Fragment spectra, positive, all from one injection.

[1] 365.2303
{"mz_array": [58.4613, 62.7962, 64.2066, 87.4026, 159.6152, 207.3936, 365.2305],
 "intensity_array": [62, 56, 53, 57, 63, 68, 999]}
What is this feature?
Ion formula probably C19H34NaO5+. This scan alone may not settle the call. It comes off at 4.6 min.

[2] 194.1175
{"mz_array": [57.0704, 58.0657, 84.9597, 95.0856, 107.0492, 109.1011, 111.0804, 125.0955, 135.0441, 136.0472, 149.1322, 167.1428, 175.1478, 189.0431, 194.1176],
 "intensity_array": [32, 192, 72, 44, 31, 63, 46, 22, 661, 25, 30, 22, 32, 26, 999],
 "ion": ["C4H9+ (C7H7NO2 lost)", "C3H8N+ (C8H8O2 lost)", "", "C7H11+ (C4H5NO2 lost)", "C7H7O+ (C4H9NO lost)", "C8H13+ (C3H3NO2 lost)", "C7H11O+ (C4H5NO lost)", "", "C8H7O2+ (C3H9N lost)", "", "", "", "", "", "precursor"]}
What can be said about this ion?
Likely formula C11H16NO2 ([M]+, ion C11H16NO2+). (p = 0.79). It comes off at 4.7 min.
Chance of each structure for C11H16NO2 [M]+: (4-carboxyphenyl)methyl-trimethylazanium, C[N+](C)(C)Cc1ccc(C(=O)O)cc1: 0.46; none of these: 0.54

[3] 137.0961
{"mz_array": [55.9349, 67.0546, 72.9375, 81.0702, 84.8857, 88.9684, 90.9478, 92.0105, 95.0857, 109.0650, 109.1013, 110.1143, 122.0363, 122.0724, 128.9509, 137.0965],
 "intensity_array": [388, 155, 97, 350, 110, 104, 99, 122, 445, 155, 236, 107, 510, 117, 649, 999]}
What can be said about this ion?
The ion is C9H13O+. It comes off at 5.1 min.

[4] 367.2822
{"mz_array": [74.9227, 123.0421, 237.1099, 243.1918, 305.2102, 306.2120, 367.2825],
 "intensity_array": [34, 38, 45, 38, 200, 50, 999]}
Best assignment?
Ion formula probably C20H40NaO4+. This scan alone may not settle the call. It comes off at 4.7 min.

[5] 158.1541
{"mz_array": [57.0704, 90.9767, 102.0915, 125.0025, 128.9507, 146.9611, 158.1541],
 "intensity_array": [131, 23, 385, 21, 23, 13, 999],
 "ion": ["C4H9+ (C5H11NO lost)", "", "C5H12NO+ (C4H8 lost)", "", "", "", "precursor"]}
Which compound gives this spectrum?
Likely formula C9H19NO ([M+H]+, ion C9H20NO+). This scan alone may not settle the call. (p = 0.92). It comes off at 4.6 min.
Chance of each structure for C9H19NO [M+H]+: 3-methyl-N-(2-methylpropyl)butanamide, CC(C)CNC(=O)CC(C)C: 0.04; N,N-dibutylformamide, CCCCN(C=O)CCCC: 0.04; N-(2-methylpropyl)pentanamide, CCCCC(=O)NCC(C)C: 0.04; none of these: 0.88

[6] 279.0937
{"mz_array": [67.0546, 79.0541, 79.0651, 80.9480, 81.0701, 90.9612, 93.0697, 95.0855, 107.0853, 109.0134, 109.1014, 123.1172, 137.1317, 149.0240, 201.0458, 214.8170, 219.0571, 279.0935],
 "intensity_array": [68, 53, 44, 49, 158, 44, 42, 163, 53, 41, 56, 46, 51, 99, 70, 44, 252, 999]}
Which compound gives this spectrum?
The ion is C18H16OP+. It comes off at 4.8 min.

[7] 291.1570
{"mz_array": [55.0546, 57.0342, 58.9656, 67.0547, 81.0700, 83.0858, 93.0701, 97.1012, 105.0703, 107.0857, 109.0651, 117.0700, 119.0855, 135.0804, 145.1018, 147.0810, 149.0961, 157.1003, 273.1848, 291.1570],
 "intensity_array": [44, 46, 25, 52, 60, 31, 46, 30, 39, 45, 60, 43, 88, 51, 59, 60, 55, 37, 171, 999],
 "ion": ["C4H7+", "C3H5O+", "", "C5H7+", "C6H9+", "C6H11+", "C7H9+ (C8H15NaO4 lost)", "C7H13+ (C8H11NaO4 lost)", "C8H9+ (C7H15NaO4 lost)", "C8H11+ (C7H13NaO4 lost)", "C7H9O+ (C8H15NaO3 lost)", "C9H9+ (C6H15NaO4 lost)", "C9H11+ (C6H13NaO4 lost)", "C9H11O+ (C6H13NaO3 lost)", "C11H13+ (C4H11NaO4 lost)", "C10H11O+ (C5H13NaO3 lost)", "C10H13O+ (C5H11NaO3 lost)", "", "", "precursor"]}
Which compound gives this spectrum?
Likely formula C15H24O4 ([M+Na]+, ion C15H24NaO4+). (p = 0.73). It comes off at 4.9 min.

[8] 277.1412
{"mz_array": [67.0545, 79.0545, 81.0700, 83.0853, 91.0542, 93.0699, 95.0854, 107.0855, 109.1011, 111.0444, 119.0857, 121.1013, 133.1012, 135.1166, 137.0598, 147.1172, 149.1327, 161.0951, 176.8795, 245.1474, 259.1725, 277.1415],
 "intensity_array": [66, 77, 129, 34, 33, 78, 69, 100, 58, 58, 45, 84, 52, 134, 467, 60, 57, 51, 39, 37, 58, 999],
 "ion": ["C5H7+", "C6H7+ (C8H15NaO4 lost)", "C6H9+ (C8H13NaO4 lost)", "C6H11+ (C8H11NaO4 lost)", "C7H7+ (C7H15NaO4 lost)", "C7H9+ (C7H13NaO4 lost)", "C7H11+ (C7H11NaO4 lost)", "C8H11+ (C6H11NaO4 lost)", "C8H13+ (C6H9NaO4 lost)", "C6H7O2+ (C8H15NaO2 lost)", "C9H11+ (C5H11NaO4 lost)", "C9H13+ (C5H9NaO4 lost)", "C10H13+ (C4H9NaO4 lost)", "C10H15+ (C4H7NaO4 lost)", "C8H9O2+ (C6H13NaO2 lost)", "C11H15+ (C3H7NaO4 lost)", "C11H17+ (C3H5NaO4 lost)", "", "", "", "", "precursor"]}
Best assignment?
Likely formula C14H22O4 ([M+Na]+, ion C14H22NaO4+). This ion alone may not settle the call. (p = 0.85). It comes off at 4.7 min.

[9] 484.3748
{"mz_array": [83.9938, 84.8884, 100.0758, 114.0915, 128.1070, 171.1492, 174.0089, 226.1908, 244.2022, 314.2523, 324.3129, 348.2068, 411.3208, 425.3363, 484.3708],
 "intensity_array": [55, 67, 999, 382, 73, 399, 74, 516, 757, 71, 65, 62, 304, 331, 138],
 "ion": ["", "", "C5H10NO+", "C6H12NO+", "C7H14NO+", "C9H19N2O+", "", "C12H24N3O+", "C12H26N3O2+", "", "", "", "C23H43N2O4+ (C3H7NO lost)", "C24H45N2O4+ (C2H5NO lost)", "precursor"]}
Identity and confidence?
Ion formula probably C26H50N3O5+. (p = 0.68). It comes off at 4.7 min.
Chance of each structure for C26H49N3O5 [M+H]+: CC(=O)NCCCCN(CCCCNC(C)=O)C(=O)CCCCCCCCCCCCC(=O)O (in silico): 0.11; none of these: 0.89

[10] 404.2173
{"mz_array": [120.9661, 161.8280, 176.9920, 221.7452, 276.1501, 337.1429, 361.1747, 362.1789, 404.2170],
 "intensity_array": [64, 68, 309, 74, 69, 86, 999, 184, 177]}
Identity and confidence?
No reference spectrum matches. Formula candidates: C17H36NNaO6P+, score 0.21. It comes off at 5.2 min.

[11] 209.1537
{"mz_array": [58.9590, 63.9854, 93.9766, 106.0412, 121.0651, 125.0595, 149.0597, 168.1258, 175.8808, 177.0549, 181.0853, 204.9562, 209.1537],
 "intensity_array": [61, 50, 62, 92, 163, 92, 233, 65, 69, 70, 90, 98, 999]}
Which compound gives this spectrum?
The ion is C13H21O2+. This scan alone may not settle the call. It comes off at 5.1 min.

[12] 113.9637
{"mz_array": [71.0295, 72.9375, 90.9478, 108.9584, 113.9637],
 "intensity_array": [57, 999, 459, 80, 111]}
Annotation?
Probably not a sample metabolite as such: iron adduct ion, FeC2H4NO+. (p = 0.97). It comes off at 4.8 min.

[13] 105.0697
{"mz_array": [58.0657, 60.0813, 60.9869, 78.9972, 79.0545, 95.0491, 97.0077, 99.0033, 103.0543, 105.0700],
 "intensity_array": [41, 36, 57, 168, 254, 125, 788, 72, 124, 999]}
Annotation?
The ion is C8H9+. It comes off at 5.0 min.

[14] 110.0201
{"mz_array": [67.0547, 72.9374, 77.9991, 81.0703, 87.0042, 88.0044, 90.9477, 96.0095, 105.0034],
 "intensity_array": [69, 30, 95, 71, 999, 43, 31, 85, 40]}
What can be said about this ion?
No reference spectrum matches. No formula scored well. It comes off at 5.0 min.

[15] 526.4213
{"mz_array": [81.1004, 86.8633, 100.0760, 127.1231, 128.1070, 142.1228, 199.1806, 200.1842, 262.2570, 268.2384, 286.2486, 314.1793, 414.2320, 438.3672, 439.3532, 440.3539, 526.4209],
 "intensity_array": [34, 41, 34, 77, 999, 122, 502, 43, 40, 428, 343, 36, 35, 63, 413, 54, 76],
 "ion": ["", "", "", "C7H15N2+", "C7H14NO+", "C8H16NO+", "C11H23N2O+", "", "", "C15H30N3O+", "C15H32N3O2+", "", "", "", "C25H47N2O4+ (C4H9NO lost)", "", "precursor"]}
What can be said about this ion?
Likely formula C29H55N3O5 ([M+H]+, ion C29H56N3O5+). Class: Fatty Acyls. (p = 0.86). It comes off at 5.2 min.

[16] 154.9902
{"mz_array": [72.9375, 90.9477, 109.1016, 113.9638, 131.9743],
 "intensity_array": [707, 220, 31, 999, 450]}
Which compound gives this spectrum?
Likely inorganic or metal-containing ion. (p = 0.80). It comes off at 5.0 min.

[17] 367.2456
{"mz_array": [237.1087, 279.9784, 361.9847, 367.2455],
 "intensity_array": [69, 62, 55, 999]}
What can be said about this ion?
Ion formula probably C19H36NaO5+. It comes off at 4.5 min.

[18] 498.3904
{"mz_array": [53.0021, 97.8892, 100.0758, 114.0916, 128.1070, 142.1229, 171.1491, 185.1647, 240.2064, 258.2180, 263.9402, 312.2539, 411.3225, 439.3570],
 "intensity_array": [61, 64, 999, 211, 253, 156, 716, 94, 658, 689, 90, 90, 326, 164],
 "ion": ["C3HO+", "", "C5H10NO+", "C6H12NO+", "C7H14NO+", "C8H16NO+", "C9H19N2O+", "C10H21N2O+", "C13H26N3O+", "C13H28N3O2+", "", "C18H34NO3+ (C9H18N2O2 lost)", "C23H43N2O4+ (C4H9NO lost)", ""]}
Best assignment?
Ion formula probably C27H52N3O5+. (p = 0.82). It comes off at 4.8 min.

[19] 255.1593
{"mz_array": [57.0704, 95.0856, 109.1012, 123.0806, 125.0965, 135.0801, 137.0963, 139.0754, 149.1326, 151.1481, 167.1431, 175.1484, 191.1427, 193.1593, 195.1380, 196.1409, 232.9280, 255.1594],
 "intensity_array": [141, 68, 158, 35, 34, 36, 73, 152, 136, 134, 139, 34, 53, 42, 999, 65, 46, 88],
 "ion": ["C4H9+ (C10H14O4 lost)", "C7H11+ (C7H12O4 lost)", "C8H13+ (C6H10O4 lost)", "", "", "", "C9H13O+ (C5H10O3 lost)", "C8H11O2+ (C6H12O2 lost)", "C11H17+ (C3H6O4 lost)", "C11H19+ (C3H4O4 lost)", "C11H19O+ (C3H4O3 lost)", "", "C13H19O+ (CH2O2 + H2O lost)", "C13H21O+ (CH2O3 lost)", "C12H19O2+ (C2H4O2 lost)", "", "", "precursor"]}
What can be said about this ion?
Likely formula C14H22O4 ([M+H]+, ion C14H23O4+). (p = 0.90). It comes off at 4.7 min.

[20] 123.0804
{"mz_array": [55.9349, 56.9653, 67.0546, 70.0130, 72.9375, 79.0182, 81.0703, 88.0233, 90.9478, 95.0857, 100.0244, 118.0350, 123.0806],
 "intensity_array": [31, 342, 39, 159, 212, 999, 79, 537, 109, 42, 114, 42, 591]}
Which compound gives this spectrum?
Likely formula C8H10O ([M+H]+, ion C8H11O+). It comes off at 5.0 min.

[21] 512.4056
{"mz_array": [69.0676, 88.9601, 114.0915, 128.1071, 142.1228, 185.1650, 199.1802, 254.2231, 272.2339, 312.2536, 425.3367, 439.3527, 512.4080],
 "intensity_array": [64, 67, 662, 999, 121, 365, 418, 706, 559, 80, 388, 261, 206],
 "ion": ["", "", "C6H12NO+", "C7H14NO+", "C8H16NO+", "C10H21N2O+", "C11H23N2O+", "C14H28N3O+", "C14H30N3O2+", "C18H34NO3+", "C24H45N2O4+ (C4H9NO lost)", "C25H47N2O4+ (C3H7NO lost)", "precursor"]}
Best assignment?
Likely formula C28H53N3O5 ([M+H]+, ion C28H54N3O5+). Class: Fatty Acyls. (p = 0.82). It comes off at 5.0 min.

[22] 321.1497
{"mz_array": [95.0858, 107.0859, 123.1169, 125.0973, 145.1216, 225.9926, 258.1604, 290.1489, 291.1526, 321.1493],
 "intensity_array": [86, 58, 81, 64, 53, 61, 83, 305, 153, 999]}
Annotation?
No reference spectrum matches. No formula scored well. Small ions: 123.1169 C9H15+, 107.0859 C8H11+, 95.0858 C7H11+. It comes off at 4.6 min.

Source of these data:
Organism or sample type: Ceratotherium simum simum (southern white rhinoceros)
Acquired on: Q Exactive
Setting: zoo
Latitude and longitude as deposited: 32.88 N, 117.23 W
Method: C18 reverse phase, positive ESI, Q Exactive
Health: healthy
Sex: female
Material: feces
Extract: methanol-water (1:1)
Project: SD Zoo - Rhino fecal samples 2019
